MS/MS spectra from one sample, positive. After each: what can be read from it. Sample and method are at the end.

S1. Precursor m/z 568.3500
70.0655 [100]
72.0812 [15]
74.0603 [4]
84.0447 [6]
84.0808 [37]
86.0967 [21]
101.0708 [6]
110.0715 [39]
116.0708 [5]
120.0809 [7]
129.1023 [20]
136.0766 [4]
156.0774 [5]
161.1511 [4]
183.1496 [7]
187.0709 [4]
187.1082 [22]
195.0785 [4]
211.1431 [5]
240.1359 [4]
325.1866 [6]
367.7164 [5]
Small ions: 120.0809 C8H10N+, 116.0708 C5H10NO2+, 110.0715 C5H8N3+, 101.0708 C4H9N2O+, 86.0967 C5H12N+, 84.0808 C5H10N+, 84.0447 C4H6NO+, 72.0812 C4H10N+, 70.0655 C4H8N+. Often a marker: 110.0715 (histidine immonium), 86.0967 (leucine or isoleucine immonium), 84.0808 (lysine or pipecolate immonium); isomers are possible. Eluted at 2.0 min.

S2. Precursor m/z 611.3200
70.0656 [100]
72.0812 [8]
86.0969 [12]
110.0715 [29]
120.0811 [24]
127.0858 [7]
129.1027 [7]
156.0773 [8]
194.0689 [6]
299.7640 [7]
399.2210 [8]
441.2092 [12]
Small ions: 120.0811 C8H10N+, 110.0715 C5H8N3+, 86.0969 C5H12N+, 72.0812 C4H10N+, 70.0656 C4H8N+. Often a marker: 120.0811 (phenylalanine immonium), 110.0715 (histidine immonium), 70.0656 (proline immonium); isomers are possible. Eluted at 1.1 min.

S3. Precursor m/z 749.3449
70.0655 [97] = C4H8N+
72.0812 [20] = C4H10N+
74.0604 [7] = C3H8NO+
84.0810 [8] = C5H10N+
86.0968 [30] = C5H12N+
110.0717 [7] = C5H8N3+
120.0810 [9] = C8H10N+
130.0502 [8] = C5H8NO3+
141.1023 [46] = C7H13N2O+
147.0763 [42] = C5H11N2O3+
169.0976 [94] = C8H13N2O2+
171.1134 [7] = C8H15N2O2+
181.0973 [9] = C9H13N2O2+
186.1240 [8] = C8H16N3O2+
201.0864 [7] = C8H13N2O4+
218.1137 [49] = C8H16N3O4+
235.1085 [42] = C12H15N2O3+
240.1349 [45] = C11H18N3O3+
263.1021 [8] = C13H15N2O4+
270.1441 [8]
355.1613 [7]
386.2047 [100] = C16H28N5O6+
Ion formula probably C33H49N8O12+. Eluted at 2.3 min.

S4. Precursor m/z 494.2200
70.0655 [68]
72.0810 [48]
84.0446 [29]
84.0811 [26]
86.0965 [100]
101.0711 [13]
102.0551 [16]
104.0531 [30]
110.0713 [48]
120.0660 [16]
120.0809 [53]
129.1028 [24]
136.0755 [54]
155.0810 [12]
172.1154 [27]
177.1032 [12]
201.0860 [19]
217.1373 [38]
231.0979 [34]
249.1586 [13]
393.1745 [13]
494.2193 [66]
Small ions: 120.0809 C8H10N+, 120.0660 C4H10NO3+, 110.0713 C5H8N3+, 102.0551 C4H8NO2+, 101.0711 C4H9N2O+, 86.0965 C5H12N+, 84.0811 C5H10N+, 84.0446 C4H6NO+, 72.0810 C4H10N+, 70.0655 C4H8N+. Often a marker: 120.0809 (phenylalanine immonium), 110.0713 (histidine immonium), 86.0965 (leucine or isoleucine immonium); isomers are possible. Eluted at 1.9 min.

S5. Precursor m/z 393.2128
60.0449 [12] = C2H6NO+
70.0655 [100] = C4H8N+
72.0811 [57] = C4H10N+
84.0446 [23] = C4H6NO+
84.0810 [23] = C5H10N+
86.0966 [66] = C5H12N+
87.0555 [11] = C3H7N2O+
101.0713 [9] = C4H9N2O+
104.0530 [19]
110.0714 [25] = C5H8N3+
120.0810 [80] = C8H10N+
129.1024 [24]
130.0501 [58] = C5H8NO3+
130.0866 [9] = C6H12NO2+
136.0759 [11] = C8H10NO+
147.0766 [97] = C5H11N2O3+
169.1337 [18] = C9H17N2O+
185.0920 [18] = C8H13N2O3+
217.1362 [16]
219.1501 [41] = C13H19N2O+
279.1338 [9] = C14H19N2O4+
393.2130 [10] = C19H29N4O5+ precursor
Likely formula C19H28N4O5 ([M+H]+, ion C19H29N4O5+). Eluted at 0.7 min.

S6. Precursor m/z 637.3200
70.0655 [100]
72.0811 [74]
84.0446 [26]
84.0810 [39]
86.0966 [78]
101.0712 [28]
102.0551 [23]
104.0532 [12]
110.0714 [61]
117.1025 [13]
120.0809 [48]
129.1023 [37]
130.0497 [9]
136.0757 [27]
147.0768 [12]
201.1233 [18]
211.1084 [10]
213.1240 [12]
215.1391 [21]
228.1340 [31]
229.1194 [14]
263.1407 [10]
Small ions: 147.0768 C5H11N2O3+, 136.0757 C8H10NO+, 130.0497 C5H8NO3+, 120.0809 C8H10N+, 117.1025 C5H13N2O+, 110.0714 C5H8N3+, 102.0551 C4H8NO2+, 101.0712 C4H9N2O+, 86.0966 C5H12N+, 84.0810 C5H10N+, 84.0446 C4H6NO+, 72.0811 C4H10N+, 70.0655 C4H8N+. Often a marker: 136.0757 (tyrosine immonium), 120.0809 (phenylalanine immonium), 110.0714 (histidine immonium); isomers are possible. Eluted at 2.5 min.

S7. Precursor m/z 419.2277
70.0656 [52] = C4H8N+
72.0812 [70] = C4H10N+
74.0603 [9] = C3H8NO+
84.0446 [11] = C4H6NO+
84.0810 [17] = C5H10N+
86.0967 [100] = C5H12N+
87.1000 [9]
110.0715 [25] = C5H8N3+
116.0708 [15] = C5H10NO2+
120.0806 [10] = C8H10N+
127.0870 [10] = C6H11N2O+
129.1026 [18]
132.1020 [9] = C6H14NO2+
138.0530 [11] = C5H9NNaO2+
159.0919 [7] = C10H11N2+
171.0766 [7] = C7H11N2O3+
173.1289 [21] = C8H17N2O2+
201.1239 [21] = C9H17N2O3+
219.1349 [11]
225.1217 [19] = C9H18N2NaO3+
322.1742 [30] = C14H25N3NaO4+ (C5H7NO lost)
419.2278 [81] = C19H32N4NaO5+ precursor
Ion formula probably C19H32N4NaO5+. This ion alone may not settle the call. Eluted at 2.1 min.

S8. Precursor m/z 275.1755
60.0449 [8] = C2H6NO+
70.0656 [23] = C4H8N+
72.0812 [55] = C4H10N+
84.0446 [19] = C4H6NO+
84.0810 [55] = C5H10N+
86.0967 [100] = C5H12N+
102.0552 [11] = C4H8NO2+
110.0715 [16]
120.0811 [18] = C8H10N+
129.1026 [30]
132.0810 [7] = C9H10N+
144.0659 [36]
144.0810 [8] = C10H10N+
147.0448 [21] = C9H7O2+
159.0920 [15] = C10H11N2+
162.0765 [71]
170.0604 [8]
175.1194 [8]
204.1024 [71] = C12H14NO2+ (C4H9N lost)
258.1451 [5]
259.1085 [11]
275.1768 [27] = C16H23N2O2+ precursor
Likely formula C16H22N2O2 ([M+H]+, ion C16H23N2O2+). Eluted at 1.3 min.

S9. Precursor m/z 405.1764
70.0656 [39] = C4H8N+
72.0812 [100] = C4H10N+
74.0604 [18] = C3H8NO+
84.0446 [20] = C4H6NO+
84.0809 [32] = C5H10N+
86.0966 [64] = C5H12N+
104.0528 [8]
110.0714 [23] = C5H8N3+
118.0862 [8] = C5H12NO2+
120.0812 [14] = C8H10N+
129.1024 [15]
155.1182 [50] = C8H15N2O+
159.0920 [19] = C10H11N2+
159.1131 [25] = C7H15N2O2+
170.0599 [8] = C11H8NO+
173.1287 [48] = C8H17N2O2+
175.1074 [28] = C7H15N2O3+
187.0865 [16] = C11H11N2O+
201.1236 [28] = C9H17N2O3+
203.1214 [53]
219.1344 [20] = C9H19N2O4+
231.1162 [22]
Ion formula probably C19H25N4O6+. This ion alone may not settle the call. Eluted at 1.5 min.

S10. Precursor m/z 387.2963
70.0655 [42] = C4H8N+
72.0811 [44] = C4H10N+
84.0446 [11] = C4H6NO+
84.0810 [100] = C5H10N+
86.0966 [95] = C5H12N+
88.0395 [10] = C3H6NO2+
102.0549 [6] = C4H8NO2+
110.0714 [14] = C5H8N3+
116.0707 [8] = C5H10NO2+
120.0808 [7] = C8H10N+
129.1023 [31]
129.1386 [10] = C7H17N2+
130.0863 [6] = C6H12NO2+
143.1182 [6] = C7H15N2O+
147.1129 [7] = C6H15N2O2+
157.1338 [7] = C8H17N2O+
170.0600 [6] = C11H8NO+
175.1198 [8] = C6H15N4O2+
183.1493 [16] = C10H19N2O+
228.2078 [9] = C12H26N3O+
274.2125 [11] = C13H28N3O3+
387.2992 [50] = C19H39N4O4+ precursor
Likely formula C19H38N4O4 ([M+H]+, ion C19H39N4O4+). Eluted at 2.4 min.
Possible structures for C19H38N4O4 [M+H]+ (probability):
- CCC(C)C(NC(=O)C(NC(=O)C(N)CCCCN(C)C)C(C)C)C(=O)O (in silico) (0.05)
- CC(C)CC(NC(=O)C(NC(=O)C(N)CCCCN(C)C)C(C)C)C(=O)O (in silico) (0.05)
- not listed (0.90)

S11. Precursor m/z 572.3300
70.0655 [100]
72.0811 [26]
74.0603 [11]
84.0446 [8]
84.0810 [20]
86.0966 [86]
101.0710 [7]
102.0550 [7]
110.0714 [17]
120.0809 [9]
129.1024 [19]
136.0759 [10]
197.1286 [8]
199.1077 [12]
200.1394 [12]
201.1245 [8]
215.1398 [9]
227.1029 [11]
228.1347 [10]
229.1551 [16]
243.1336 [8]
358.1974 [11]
Small ions: 136.0759 C8H10NO+, 120.0809 C8H10N+, 110.0714 C5H8N3+, 102.0550 C4H8NO2+, 101.0710 C4H9N2O+, 86.0966 C5H12N+, 84.0810 C5H10N+, 84.0446 C4H6NO+, 74.0603 C3H8NO+, 72.0811 C4H10N+, 70.0655 C4H8N+. Often a marker: 110.0714 (histidine immonium), 86.0966 (leucine or isoleucine immonium), 84.0810 (lysine or pipecolate immonium); isomers are possible. Tentative formulas, best first: C26H46N5O9+ 0.18. Eluted at 2.9 min.

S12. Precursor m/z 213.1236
55.0548 [2]
70.0655 [100] = C4H8N+
72.0812 [53] = C4H10N+
84.0447 [2]
84.0810 [7] = C5H10N+
86.0966 [49] = C5H12N+
110.0714 [15]
116.0708 [22] = C5H10NO2+ (C5H7NO lost)
127.0869 [2]
141.1025 [2]
156.0770 [4]
185.1648 [5]
213.1236 [27] = C10H17N2O3+ precursor
Tentatively Pro-Pro, O=C(O)C1CCCN1C(=O)C1CCCN1 or a related isomer (C10H16N2O3, [M+H]+). Eluted at 2.2 min.
Possible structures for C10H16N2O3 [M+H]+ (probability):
- Pro-Pro, O=C(O)C1CCCN1C(=O)C1CCCN1 (0.52)
- not listed (0.48)

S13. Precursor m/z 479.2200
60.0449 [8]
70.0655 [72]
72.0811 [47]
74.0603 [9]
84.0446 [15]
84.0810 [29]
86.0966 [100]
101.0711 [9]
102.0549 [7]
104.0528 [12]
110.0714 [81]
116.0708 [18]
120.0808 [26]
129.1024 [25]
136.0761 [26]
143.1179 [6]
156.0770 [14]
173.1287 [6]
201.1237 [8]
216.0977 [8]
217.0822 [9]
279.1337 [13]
Small ions: 173.1287 C8H17N2O2+, 156.0770 C6H10N3O2+, 143.1179 C7H15N2O+, 136.0761 C8H10NO+, 120.0808 C8H10N+, 116.0708 C5H10NO2+, 110.0714 C5H8N3+, 102.0549 C4H8NO2+, 101.0711 C4H9N2O+, 86.0966 C5H12N+, 84.0810 C5H10N+, 84.0446 C4H6NO+, 74.0603 C3H8NO+, 72.0811 C4H10N+, 70.0655 C4H8N+, 60.0449 C2H6NO+. Often a marker: 136.0761 (tyrosine immonium), 120.0808 (phenylalanine immonium), 110.0714 (histidine immonium); isomers are possible. Eluted at 2.3 min.

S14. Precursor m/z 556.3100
70.0655 [100] = C4H8N+
72.0811 [38] = C4H10N+
74.0604 [7] = C3H8NO+
84.0446 [9] = C4H6NO+
84.0810 [20] = C5H10N+
86.0966 [65] = C5H12N+
101.0709 [9] = C4H9N2O+
110.0714 [41] = C5H8N3+
116.0707 [13] = C5H10NO2+
129.1024 [24]
141.1024 [8] = C7H13N2O+
169.0972 [11] = C8H13N2O2+
169.1335 [7] = C9H17N2O+
186.1238 [42] = C8H16N3O2+
199.1082 [11] = C9H15N2O3+
212.1037 [8] = C9H14N3O3+
213.0876 [8]
213.1238 [8] = C10H17N2O3+
214.1185 [26] = C9H16N3O3+
215.1396 [13] = C10H19N2O3+
228.1345 [11] = C10H18N3O3+
230.1144 [21]
Likely formula C24H41N7O8 ([M+H]+, ion C24H42N7O8+). Likely class: Polypeptides. Eluted at 2.3 min.

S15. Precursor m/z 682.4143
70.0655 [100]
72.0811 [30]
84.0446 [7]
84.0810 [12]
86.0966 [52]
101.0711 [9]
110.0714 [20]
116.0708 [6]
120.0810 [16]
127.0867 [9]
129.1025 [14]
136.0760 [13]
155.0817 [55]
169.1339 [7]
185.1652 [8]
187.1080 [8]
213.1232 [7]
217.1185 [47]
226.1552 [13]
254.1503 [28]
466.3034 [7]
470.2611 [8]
Small ions: 169.1339 C9H17N2O+, 155.0817 C7H11N2O2+, 136.0760 C8H10NO+, 127.0867 C6H11N2O+, 120.0810 C8H10N+, 116.0708 C5H10NO2+, 110.0714 C5H8N3+, 101.0711 C4H9N2O+, 86.0966 C5H12N+, 84.0810 C5H10N+, 84.0446 C4H6NO+, 72.0811 C4H10N+, 70.0655 C4H8N+. Often a marker: 120.0810 (phenylalanine immonium), 110.0714 (histidine immonium), 86.0966 (leucine or isoleucine immonium); isomers are possible. Eluted at 2.9 min.

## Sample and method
Sample origin: Mus musculus
MS platform: Q Exactive
Extract: methanol-water (1:1)
Material: jejunum
Method: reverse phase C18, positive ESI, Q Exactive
Study: ABX 3D Mouse Plates 1-16
